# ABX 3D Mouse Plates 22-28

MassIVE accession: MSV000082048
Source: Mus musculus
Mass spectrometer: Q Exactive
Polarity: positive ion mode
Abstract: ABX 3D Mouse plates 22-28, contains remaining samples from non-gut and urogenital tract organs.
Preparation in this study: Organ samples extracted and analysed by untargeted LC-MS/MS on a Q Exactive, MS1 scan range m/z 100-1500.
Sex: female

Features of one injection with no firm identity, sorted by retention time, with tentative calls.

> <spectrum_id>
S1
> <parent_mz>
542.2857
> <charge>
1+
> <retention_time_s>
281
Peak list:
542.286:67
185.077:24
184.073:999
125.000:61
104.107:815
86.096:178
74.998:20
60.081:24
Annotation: Low-mass fragments fit 104.107 C5H14NO+, 86.096 C5H12N+.

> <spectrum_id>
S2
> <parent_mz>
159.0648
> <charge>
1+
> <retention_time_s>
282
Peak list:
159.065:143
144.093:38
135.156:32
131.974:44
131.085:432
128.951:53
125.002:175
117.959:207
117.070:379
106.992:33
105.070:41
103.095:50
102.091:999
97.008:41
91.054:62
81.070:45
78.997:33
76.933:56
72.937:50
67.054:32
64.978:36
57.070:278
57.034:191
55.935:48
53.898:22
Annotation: Ion formula probably C7H11O4+. This scan alone may not settle the call.

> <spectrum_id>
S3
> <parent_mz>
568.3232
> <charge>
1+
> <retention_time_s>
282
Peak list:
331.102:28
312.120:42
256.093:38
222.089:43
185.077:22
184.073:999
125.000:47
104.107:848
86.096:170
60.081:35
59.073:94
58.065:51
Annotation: A weak lead: PC 18:1;O2, C26H50NO10P, [M+H]+.
Peak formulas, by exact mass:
- 58.065: C3H8N+
- 86.096: C5H12N+
- 104.107: C5H14NO+
- 125.000: C2H6O4P+
- 184.073: C5H15NO4P+
- 222.089: C8H17NO4P+
- 312.120: C11H23NO7P+

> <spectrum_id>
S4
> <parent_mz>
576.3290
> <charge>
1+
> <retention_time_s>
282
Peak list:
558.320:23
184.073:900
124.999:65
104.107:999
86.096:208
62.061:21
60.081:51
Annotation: Likely formula C28H50NO9P ([M+H]+, ion C28H51NO9P+). Class: Glycerophospholipids.
Peak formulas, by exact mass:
- 60.081: C3H10N+
- 86.096: C5H12N+
- 104.107: C5H14NO+
- 124.999: C2H6O4P+
- 184.073: C5H15NO4P+

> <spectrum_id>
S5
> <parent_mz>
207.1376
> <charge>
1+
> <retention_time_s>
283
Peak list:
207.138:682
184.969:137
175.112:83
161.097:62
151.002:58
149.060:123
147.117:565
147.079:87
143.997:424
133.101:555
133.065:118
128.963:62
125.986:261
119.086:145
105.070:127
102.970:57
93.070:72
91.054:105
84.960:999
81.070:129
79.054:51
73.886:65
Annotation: Ion formula C13H19O2+; adduct and structure open.
Ranked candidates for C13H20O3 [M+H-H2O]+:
- Methyl jasmonate, CCC=CCC1C(=O)CCC1CC(=O)OC 0.37
- C=C(C)C1CC=C(C)C(O)(CC(=O)OC)C1 0.09
- methyl 2-(2-hydroxy-2-adamantyl)acetate, COC(=O)CC1(O)C2CC3CC(C2)CC1C3 0.09
- methyl 2-(5-hydroxy-2-adamantyl)acetate, COC(=O)CC1C2CC3CC1CC(O)(C3)C2 0.04
- something else 0.41
Peak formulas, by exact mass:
- 79.054: C6H7+
- 81.070: C6H9+
- 91.054: C7H7+
- 93.070: C7H9+
- 105.070: C8H9+
- 119.086: C9H11+
- 133.065: C9H9O+
- 133.101: C10H13+
- 147.079: C10H11O+
- 147.117: C11H15+
- 149.060: C9H9O2+
- 161.097: C11H13O+
- 175.112: C12H15O+
- 207.138: C13H19O2+ (precursor)

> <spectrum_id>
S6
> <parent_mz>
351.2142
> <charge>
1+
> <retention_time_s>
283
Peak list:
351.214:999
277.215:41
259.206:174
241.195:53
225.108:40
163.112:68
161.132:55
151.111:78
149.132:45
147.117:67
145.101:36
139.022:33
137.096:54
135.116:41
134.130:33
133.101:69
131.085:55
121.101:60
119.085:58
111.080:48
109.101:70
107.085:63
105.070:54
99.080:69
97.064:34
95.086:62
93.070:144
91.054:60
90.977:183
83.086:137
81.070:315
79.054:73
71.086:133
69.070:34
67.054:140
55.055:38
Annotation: Ion formula probably C18H32NaO5+. This scan alone may not settle the call.
Peak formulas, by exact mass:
- 55.055: C4H7+
- 67.054: C5H7+
- 69.070: C5H9+
- 71.086: C5H11+
- 79.054: C6H7+
- 81.070: C6H9+
- 83.086: C6H11+
- 91.054: C7H7+
- 93.070: C7H9+
- 95.086: C7H11+
- 97.064: C6H9O+
- 99.080: C6H11O+
- 105.070: C8H9+
- 107.085: C8H11+
- 109.101: C8H13+
- 111.080: C7H11O+
- 119.085: C9H11+
- 121.101: C9H13+
- 131.085: C10H11+
- 133.101: C10H13+
- 135.116: C10H15+
- 137.096: C9H13O+
- 145.101: C11H13+
- 147.117: C11H15+
- 149.132: C11H17+
- 151.111: C10H15O+
- 161.132: C12H17+
- 163.112: C11H15O+
- 259.206: C18H27O+
- 351.214: C18H32NaO5+ (precursor)

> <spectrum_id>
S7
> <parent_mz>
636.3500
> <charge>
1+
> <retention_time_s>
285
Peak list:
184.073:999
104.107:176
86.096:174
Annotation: Ion formula probably C30H55NO11P+. Class: Glycerophospholipids.
Peak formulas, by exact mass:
- 86.096: C5H12N+
- 104.107: C5H14NO+
- 184.073: C5H15NO4P+

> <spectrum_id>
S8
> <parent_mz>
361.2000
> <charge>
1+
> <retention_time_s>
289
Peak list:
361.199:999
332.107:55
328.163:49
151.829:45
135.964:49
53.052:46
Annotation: Ion formula probably C21H29O5+. This scan alone may not settle the call.

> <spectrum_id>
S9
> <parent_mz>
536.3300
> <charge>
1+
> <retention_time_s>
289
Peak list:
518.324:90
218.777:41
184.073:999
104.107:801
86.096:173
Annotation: Low-mass fragments fit 104.107 C5H14NO+, 86.096 C5H12N+.

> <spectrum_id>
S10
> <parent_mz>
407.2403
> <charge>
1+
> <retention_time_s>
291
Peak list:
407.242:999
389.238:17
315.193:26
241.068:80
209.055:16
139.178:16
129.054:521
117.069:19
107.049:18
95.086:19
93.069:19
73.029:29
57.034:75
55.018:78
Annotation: Low-mass fragments fit 129.054 C6H9O3+, 73.029 C3H5O2+, 57.034 C3H5O+, 55.018 C3H3O+.

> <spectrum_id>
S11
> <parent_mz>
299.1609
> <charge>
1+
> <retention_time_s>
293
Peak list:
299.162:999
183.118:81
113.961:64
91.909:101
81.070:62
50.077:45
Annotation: Ion formula probably C17H24NaO3+. Another ion of the same compound would help confirm this.

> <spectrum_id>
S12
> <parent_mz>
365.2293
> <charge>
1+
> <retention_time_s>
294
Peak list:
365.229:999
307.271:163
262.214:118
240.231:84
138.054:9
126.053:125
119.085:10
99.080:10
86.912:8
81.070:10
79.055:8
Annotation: Low-mass fragments fit 119.085 C9H11+, 99.080 C6H11O+, 81.070 C6H9+.

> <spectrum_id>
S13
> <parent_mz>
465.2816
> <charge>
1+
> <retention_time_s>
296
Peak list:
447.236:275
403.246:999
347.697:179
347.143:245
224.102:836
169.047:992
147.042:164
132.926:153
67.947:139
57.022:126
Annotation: Formula candidates: C24H42NaO7+, score 0.38.

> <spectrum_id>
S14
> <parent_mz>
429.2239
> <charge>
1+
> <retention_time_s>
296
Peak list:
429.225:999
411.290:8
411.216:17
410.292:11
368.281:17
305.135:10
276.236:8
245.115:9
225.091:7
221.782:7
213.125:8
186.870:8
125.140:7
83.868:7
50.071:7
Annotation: Ion formula probably C23H34NaO6+. This scan alone may not settle the call.

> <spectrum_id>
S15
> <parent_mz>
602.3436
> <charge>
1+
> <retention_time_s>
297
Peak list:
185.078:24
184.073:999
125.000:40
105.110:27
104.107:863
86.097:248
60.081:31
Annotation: Probably PC 22:4;O, C30H52NO9P, as [M+H]+.
Peak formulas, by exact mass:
- 86.097: C5H12N+
- 104.107: C5H14NO+
- 184.073: C5H15NO4P+

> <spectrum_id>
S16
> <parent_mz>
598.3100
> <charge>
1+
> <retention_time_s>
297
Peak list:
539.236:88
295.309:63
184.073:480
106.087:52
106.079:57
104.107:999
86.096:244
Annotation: A weak lead: LPC 20:4;O2, C28H50NO9P, [M+Na]+. Another ion of the same compound would help confirm this.
Peak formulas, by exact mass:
- 86.096: C5H12N+
- 104.107: C5H14NO+
- 106.087: C4H12NO2+
- 539.236: C25H41NaO9P+
